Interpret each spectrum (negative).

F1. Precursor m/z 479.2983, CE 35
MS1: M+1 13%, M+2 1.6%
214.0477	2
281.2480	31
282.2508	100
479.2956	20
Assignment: The ion is C23H45NO7P-. The selected precursor is its M+1 isotope peak. RT = 666 s

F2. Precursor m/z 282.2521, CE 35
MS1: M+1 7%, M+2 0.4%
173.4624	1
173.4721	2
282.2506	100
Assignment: Ion formula probably C18H33O2-. The selected precursor is its M+1 isotope peak. RT = 670 s

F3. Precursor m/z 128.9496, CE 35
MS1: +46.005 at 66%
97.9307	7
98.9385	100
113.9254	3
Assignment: Reads as inorganic or metal-containing ion. (p = 0.80). RT = 672 s

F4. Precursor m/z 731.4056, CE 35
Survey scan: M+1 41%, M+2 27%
205.1588	5	C14H21O-
233.1900	5	C16H25O-
277.1796	100	C17H25O3-
417.2376	24
695.4249	75	C40H59N2O8- (loss of HCl)
731.4011	6	precursor
Assignment: Likely Antioxidant 697, CC(C)(C)c1cc(CCC(=O)OCCNC(=O)C(=O)NCCOC(=O)CCc2cc(C(C)(C)C)c(O)c(C(C)(C)C)c2)cc(C(C)(C)C)c1O or a close isomer (C40H60N2O8, [M+Cl]-). Class: Carboxylic acids and derivatives. (p = 0.85). RT = 673 s.
Chance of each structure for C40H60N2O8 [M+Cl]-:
  Antioxidant 697, CC(C)(C)c1cc(CCC(=O)OCCNC(=O)C(=O)NCCOC(=O)CCc2cc(C(C)(C)C)c(O)c(C(C)(C)C)c2)cc(C(C)(C)C)c1O (0.50)
  CC(C)(C)c1cc(CCC(=O)OCCN(CCOC(=O)CCc2cc(C(C)(C)C)c(O)c(C(C)(C)C)c2)C(=O)C(N)=O)cc(C(C)(C)C)c1O (0.05)
  CC(C)(C)c1cc(CCC(=O)OCCNC(=O)NC(=O)CCOC(=O)CCc2cc(C(C)(C)C)c(O)c(C(C)(C)C)c2)cc(C(C)(C)C)c1O (0.04)
  CC(NC(=O)C(=O)NC(C)OC(=O)CCc1cc(C(C)(C)C)c(O)c(C(C)(C)C)c1)OC(=O)CCc1cc(C(C)(C)C)c(O)c(C(C)(C)C)c1 (0.04)
  CC(C)(C)c1cc(O)cc(C(C)(C)C)c1CCC(=O)OCCNC(=O)C(=O)NCCOC(=O)CCc1c(C(C)(C)C)cc(O)cc1C(C)(C)C (0.03)
  something else (0.34)

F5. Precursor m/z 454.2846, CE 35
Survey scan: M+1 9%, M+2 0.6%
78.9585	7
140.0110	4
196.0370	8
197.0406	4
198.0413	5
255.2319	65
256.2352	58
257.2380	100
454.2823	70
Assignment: Tentatively the lipid LPE 16:0 (C21H44NO7P, [M-H]-). The selected precursor is its M+2 isotope peak. (p = 0.68). RT = 667 s

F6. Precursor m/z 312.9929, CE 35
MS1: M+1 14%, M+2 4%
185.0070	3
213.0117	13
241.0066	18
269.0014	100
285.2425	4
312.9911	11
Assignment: Ion C14H5N2O5S-, likely [M-H]- of C14H6N2O5S; structure open. (p = 0.72). RT = 666 s

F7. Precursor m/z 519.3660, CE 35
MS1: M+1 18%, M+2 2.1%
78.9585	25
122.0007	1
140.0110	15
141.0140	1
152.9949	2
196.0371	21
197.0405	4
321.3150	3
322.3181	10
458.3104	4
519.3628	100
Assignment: The ion is C27H53NO6P-. Class: Glycerophospholipids. The selected precursor is its M+1 isotope peak. (p = 0.98). RT = 666 s

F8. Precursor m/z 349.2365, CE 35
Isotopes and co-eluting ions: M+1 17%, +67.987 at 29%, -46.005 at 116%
281.2473	100	C18H33O2- (loss of CHNaO2)
303.2317	5
349.2344	21	precursor
Assignment: Ion formula probably C19H34NaO4-. Another ion of the same compound would help confirm this. (p = 0.90). RT = 668 s

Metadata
Organism: Homo sapiens
Mass spectrometer: Thermo Fusion Tribrid Orbitrap
Sample metadata: material: colon biopsy; treatment: none (non-IBD control); clinical group: non-IBD control; factor: Control; chromatography: Reversed phase; ACQUITY UPLC CSH C18 (100 x 1 mm, 1.7 um); sample source: Biopsy
Dataset: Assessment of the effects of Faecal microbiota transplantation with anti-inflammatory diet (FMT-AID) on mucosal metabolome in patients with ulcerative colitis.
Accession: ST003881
